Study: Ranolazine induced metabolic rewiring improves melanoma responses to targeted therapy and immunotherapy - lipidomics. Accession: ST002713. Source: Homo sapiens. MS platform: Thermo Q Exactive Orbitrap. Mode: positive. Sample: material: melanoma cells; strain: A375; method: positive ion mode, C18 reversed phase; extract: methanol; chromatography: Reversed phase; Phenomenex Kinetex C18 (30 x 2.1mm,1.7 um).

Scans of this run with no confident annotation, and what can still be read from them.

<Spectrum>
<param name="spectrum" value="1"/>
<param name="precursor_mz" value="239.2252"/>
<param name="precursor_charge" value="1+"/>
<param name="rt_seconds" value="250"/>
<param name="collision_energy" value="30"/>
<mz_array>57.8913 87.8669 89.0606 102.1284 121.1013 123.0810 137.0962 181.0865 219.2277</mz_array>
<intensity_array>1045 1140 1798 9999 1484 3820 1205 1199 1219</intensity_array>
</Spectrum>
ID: Low-mass fragments fit 102.1284 C6H16N+. The spectrum may be mixed.

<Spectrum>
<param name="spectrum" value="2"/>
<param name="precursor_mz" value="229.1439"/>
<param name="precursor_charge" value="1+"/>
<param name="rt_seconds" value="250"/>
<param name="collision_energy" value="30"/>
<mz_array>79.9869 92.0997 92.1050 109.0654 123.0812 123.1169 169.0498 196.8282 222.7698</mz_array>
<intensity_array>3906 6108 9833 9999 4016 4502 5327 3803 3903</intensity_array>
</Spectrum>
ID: Tentative composition C12H21O4+. Some main peaks are unassigned, so the spectrum may be mixed. The spectrum may be mixed.

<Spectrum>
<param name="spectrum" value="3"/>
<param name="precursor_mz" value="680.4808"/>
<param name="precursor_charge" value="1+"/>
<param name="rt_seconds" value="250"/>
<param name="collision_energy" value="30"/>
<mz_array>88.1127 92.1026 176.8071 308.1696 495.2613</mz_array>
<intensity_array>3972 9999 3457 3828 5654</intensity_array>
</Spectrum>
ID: Tentative composition C42H67NO4P+. This ion alone may not settle the call. Some main peaks are unassigned, so the spectrum may be mixed.

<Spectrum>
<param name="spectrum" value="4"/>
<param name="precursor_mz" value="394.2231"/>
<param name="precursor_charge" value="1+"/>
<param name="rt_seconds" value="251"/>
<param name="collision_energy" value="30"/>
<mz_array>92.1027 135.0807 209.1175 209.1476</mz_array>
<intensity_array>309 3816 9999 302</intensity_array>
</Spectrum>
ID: [M+NH4]+ of C21H28O6; best candidate, uncertain: Bisphenol A bis(2,3-dihydroxypropyl) ether, CC(C)(c1ccc(OCC(O)CO)cc1)c1ccc(OCC(O)CO)cc1.
Chance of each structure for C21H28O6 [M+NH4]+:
- Bisphenol A bis(2,3-dihydroxypropyl) ether, CC(C)(c1ccc(OCC(O)CO)cc1)c1ccc(OCC(O)CO)cc1: 54%
- something else: 46%
Assigned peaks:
- 209.1175: C12H17O3+ (C9H15NO3 lost)
- 135.0807: C9H11O+

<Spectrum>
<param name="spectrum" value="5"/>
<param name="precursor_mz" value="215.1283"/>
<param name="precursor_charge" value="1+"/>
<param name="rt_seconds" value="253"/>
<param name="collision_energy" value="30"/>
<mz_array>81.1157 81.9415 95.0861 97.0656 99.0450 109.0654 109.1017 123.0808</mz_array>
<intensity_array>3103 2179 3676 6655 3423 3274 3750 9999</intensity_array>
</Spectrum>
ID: C11H19O4+; most likely C11H18O4 as [M+H]+. No structure assigned. The spectrum may be mixed.
Assigned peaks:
- 123.0808: C8H11O+ (C3H8O3 lost)
- 109.1017: C8H13+ (C3H6O4 lost)
- 109.0654: C7H9O+ (C4H10O3 lost)
- 99.0450: C5H7O2+ (C6H12O2 lost)
- 97.0656: C6H9O+ (C5H10O3 lost)
- 95.0861: C7H11+ (C4H8O4 lost)

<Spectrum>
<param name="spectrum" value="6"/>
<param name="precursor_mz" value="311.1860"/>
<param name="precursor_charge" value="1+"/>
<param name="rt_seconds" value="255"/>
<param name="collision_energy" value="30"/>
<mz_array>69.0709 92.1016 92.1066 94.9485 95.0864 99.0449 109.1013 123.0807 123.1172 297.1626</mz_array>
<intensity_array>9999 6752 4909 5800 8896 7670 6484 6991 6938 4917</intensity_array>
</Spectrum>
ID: Tentative composition C17H27O5+. A better scan would help confirm this. The spectrum may be mixed.
Assigned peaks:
- 123.1172: C9H15+ (C8H12O5 lost)
- 123.0807: C8H11O+ (C9H16O4 lost)
- 109.1013: C8H13+
- 99.0449: C5H7O2+
- 95.0864: C7H11+
- 69.0709: C5H9+

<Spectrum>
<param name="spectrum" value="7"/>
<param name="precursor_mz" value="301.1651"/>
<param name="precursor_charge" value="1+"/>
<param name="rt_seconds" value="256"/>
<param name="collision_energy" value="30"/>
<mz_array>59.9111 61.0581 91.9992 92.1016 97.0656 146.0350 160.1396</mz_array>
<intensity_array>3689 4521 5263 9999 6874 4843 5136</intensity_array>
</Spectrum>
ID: Tentative composition C15H25O6+. This ion alone may not settle the call. Some main peaks are unassigned, so the spectrum may be mixed. The spectrum may be mixed.

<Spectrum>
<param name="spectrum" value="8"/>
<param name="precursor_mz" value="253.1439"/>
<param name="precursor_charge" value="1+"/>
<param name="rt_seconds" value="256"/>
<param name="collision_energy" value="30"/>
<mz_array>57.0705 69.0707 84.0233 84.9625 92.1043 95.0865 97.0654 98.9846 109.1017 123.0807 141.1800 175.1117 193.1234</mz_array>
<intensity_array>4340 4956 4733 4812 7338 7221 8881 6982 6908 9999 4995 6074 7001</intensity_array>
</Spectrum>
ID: Tentative composition C14H21O4+. A better scan would help confirm this. The spectrum may be mixed.
Assigned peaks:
- 193.1234: C12H17O2+ (C2H4O2 lost)
- 123.0807: C8H11O+ (C6H10O3 lost)
- 109.1017: C8H13+ (C6H8O4 lost)
- 97.0654: C6H9O+ (C8H12O3 lost)
- 95.0865: C7H11+ (C7H10O4 lost)
- 69.0707: C5H9+ (C9H12O4 lost)
- 57.0705: C4H9+ (C10H12O4 lost)
